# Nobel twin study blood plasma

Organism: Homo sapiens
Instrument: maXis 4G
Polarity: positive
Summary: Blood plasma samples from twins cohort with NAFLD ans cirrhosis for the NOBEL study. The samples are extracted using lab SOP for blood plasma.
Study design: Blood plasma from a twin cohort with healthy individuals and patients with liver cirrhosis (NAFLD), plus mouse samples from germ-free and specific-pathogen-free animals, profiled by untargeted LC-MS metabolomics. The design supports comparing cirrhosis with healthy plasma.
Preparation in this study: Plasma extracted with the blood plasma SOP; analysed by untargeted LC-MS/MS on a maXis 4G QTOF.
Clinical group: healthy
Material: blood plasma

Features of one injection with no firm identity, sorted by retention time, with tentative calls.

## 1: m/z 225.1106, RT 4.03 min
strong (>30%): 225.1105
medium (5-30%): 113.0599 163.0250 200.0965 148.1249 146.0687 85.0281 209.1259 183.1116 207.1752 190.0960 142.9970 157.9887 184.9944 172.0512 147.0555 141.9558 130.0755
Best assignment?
Tentative composition C10H18NaO4+. Another ion of the same compound would help confirm this.

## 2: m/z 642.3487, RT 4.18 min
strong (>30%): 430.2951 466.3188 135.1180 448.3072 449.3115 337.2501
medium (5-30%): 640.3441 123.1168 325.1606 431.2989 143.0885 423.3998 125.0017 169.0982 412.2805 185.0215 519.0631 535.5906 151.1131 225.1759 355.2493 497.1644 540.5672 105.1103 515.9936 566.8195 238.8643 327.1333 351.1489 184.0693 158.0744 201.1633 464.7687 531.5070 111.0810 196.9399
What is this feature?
Tentative composition C32H52NO12+.

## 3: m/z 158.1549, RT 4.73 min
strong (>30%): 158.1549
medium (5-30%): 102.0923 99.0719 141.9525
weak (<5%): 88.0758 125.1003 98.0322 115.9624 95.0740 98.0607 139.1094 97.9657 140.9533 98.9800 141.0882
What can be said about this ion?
Tentative composition C9H20NO+. A better scan would help confirm this.

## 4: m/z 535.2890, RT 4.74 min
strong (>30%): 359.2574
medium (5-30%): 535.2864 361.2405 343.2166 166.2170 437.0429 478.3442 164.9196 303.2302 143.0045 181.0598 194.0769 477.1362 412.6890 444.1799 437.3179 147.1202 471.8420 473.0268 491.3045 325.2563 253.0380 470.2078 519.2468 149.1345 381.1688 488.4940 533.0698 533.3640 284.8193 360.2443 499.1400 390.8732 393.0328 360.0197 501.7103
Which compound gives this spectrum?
Tentative composition C27H44NaO9+. A better scan would help confirm this.

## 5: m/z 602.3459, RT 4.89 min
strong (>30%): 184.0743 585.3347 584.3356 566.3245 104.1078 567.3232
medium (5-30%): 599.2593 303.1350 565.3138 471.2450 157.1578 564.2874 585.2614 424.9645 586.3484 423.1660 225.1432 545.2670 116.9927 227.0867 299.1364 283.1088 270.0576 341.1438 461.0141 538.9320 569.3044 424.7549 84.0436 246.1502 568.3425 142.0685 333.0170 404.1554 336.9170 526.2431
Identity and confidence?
Tentative composition C30H53NO9P+.

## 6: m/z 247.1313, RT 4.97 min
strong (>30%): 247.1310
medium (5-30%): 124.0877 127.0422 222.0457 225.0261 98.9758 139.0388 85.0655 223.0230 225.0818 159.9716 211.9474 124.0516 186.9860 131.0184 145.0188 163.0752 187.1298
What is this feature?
Tentative composition C13H20NaO3+. Another ion of the same compound would help confirm this.

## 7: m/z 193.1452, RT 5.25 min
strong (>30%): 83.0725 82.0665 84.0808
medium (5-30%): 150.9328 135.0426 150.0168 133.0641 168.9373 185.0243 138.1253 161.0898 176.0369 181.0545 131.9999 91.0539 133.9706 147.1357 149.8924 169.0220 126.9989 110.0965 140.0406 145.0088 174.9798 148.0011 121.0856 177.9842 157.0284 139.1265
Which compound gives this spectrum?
Small ions: 110.0965 C7H12N+, 84.0808 C5H10N+. No formula scored well. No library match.

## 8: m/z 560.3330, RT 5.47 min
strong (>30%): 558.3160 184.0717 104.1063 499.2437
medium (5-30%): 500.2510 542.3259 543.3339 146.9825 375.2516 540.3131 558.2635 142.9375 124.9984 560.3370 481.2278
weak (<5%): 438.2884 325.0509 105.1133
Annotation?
The ion is C28H51NO8P+. A better scan would help confirm this.

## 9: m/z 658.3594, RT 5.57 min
strong (>30%): 482.3292 [C30H44NO4+ (C6H8O6 lost)] 483.3305 309.2591 [C23H33+]
medium (5-30%): 355.2657 [C24H35O2+] 480.3072 [C27H44O7+•] 373.2799 337.2482 658.3546 [C36H52NO10+ (precursor)] 157.1097 129.1043 213.0893 145.1014 [C11H13+] 374.2802 227.1455 387.0382 283.0168 316.9536 276.1687 130.1044 187.1487 [C14H19+] 240.1391 [C16H18NO+] 356.2556 213.1665 201.1591 368.1998 133.1051 160.0326 149.0986 211.1534 310.2619 193.1180 110.0608 [C6H8NO+] 330.9794 576.9421 227.1839 327.2722
Best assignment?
Tentative composition C36H52NO10+. Another ion of the same compound would help confirm this.

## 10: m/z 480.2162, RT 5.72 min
strong (>30%): 299.1384 [C17H19N2O3+ (C9H11NO3 lost)] 478.1983 287.1409 [C16H19N2O3+ (C10H11NO3 lost)] 194.0813 [C10H12NO3+] 152.0702 [C8H10NO2+] 450.2007
medium (5-30%): 297.1311 [C13H19N3O5+•] 300.1451 [C14H22NO6+ (C12H8N2 lost)] 461.1938 [C26H27N3O5+•] 301.1591 [C22H21O+ (C4H9N3O5 lost)] 95.0851 [C7H11+] 195.0954 241.1354 269.1284 [C16H17N2O2+] 259.1460 [C15H19N2O2+] 270.1130 [C16H16NO3+] 298.1310 [C17H18N2O3+•] 477.2445 478.2718 330.1651 [C14H24N3O6+ (C12H6 lost)] 129.0659 [C5H9N2O2+] 219.1732 [C13H21N3+•] 401.2678 167.0945 [C9H13NO2+•] 124.0757 [C7H10NO+] 260.1190 [C17H14N3+] 307.2804 116.0165 240.1234 [C12H18NO4+] 379.9561 202.0221 [C6H6N2O6+•] 212.0991 287.1951 356.9714 367.3023 144.0681 [C9H8N2+•]
What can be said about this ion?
Ion C26H30N3O6+, likely [M+H]+ of C26H29N3O6; structure open. A better scan would help confirm this.
Ranked candidates for C26H29N3O6 [M+H]+: C=CC1=C(C)C(=Cc2[nH]c(Cc3[nH]c(C=O)c(C)c3CCC(=O)O)c(CCC(=O)O)c2C)NC1=O, p=16%; C=CC1=C(C)C(=O)NC1=Cc1[nH]c(Cc2[nH]c(C=O)c(C)c2CCC(=O)O)c(CCC(=O)O)c1C, p=13%; not listed, p=71%

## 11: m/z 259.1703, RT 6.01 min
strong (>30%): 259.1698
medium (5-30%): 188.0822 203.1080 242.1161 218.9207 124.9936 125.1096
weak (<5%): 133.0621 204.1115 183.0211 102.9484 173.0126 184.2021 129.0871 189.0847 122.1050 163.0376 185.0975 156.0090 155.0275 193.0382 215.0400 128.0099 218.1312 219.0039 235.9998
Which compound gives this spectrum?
Tentative composition C17H23O2+. A better scan would help confirm this.

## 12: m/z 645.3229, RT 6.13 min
strong (>30%): 645.3273 [C33H50NaO11+ (precursor)] 469.2954 451.2759
medium (5-30%): 470.3096 470.2738 217.0338 [C8H9O7+] 452.2820 511.3123 471.2948 509.2462 325.1737 179.0674 [C8H12NaO3+] 317.2188 256.2131 262.2540 625.3256 80.9472 433.2650 627.2922
weak (<5%): 553.0500 314.1631 337.2089 343.2242 [C20H32NaO3+] 387.2087 459.1673 488.2712 246.9978 415.2394 451.1927 [C21H32NaO9+ (C12H18O2 lost)] 230.1369 367.1974 [C16H31O9+] 329.1721 [C18H26NaO4+] 485.2547 558.2731 595.2442
Which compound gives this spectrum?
Tentative composition C33H50NaO11+. A better scan would help confirm this.

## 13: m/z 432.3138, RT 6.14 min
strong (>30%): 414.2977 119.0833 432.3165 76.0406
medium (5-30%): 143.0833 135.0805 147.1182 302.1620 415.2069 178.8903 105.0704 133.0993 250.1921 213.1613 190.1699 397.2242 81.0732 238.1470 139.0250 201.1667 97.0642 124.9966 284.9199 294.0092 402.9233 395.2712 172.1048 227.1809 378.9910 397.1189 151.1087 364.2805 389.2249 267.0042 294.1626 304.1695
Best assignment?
Tentative composition C26H42NO4+. A better scan would help confirm this. Some main peaks are unassigned, so the spectrum may be mixed.

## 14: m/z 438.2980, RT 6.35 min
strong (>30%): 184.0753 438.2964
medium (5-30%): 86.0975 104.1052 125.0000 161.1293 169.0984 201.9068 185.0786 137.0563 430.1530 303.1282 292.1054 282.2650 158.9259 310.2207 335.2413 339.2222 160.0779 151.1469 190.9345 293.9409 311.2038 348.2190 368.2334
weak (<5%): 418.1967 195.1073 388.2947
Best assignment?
Tentative composition C21H45NO6P+.

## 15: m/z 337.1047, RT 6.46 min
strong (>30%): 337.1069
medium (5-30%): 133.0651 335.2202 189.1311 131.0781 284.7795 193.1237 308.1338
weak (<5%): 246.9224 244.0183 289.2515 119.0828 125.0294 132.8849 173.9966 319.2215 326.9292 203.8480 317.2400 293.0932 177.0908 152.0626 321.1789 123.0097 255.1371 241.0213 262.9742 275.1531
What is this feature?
Tentative composition C18H18NaO5+.

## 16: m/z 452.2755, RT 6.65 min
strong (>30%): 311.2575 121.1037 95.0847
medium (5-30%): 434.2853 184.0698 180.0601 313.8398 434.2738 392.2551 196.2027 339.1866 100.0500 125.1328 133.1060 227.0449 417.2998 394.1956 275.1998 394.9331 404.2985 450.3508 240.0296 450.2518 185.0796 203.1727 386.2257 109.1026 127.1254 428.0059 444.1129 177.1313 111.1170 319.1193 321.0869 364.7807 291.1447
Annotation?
The ion is C21H43NO7P+. A better scan would help confirm this. Some main peaks are unassigned, so the spectrum may be mixed.
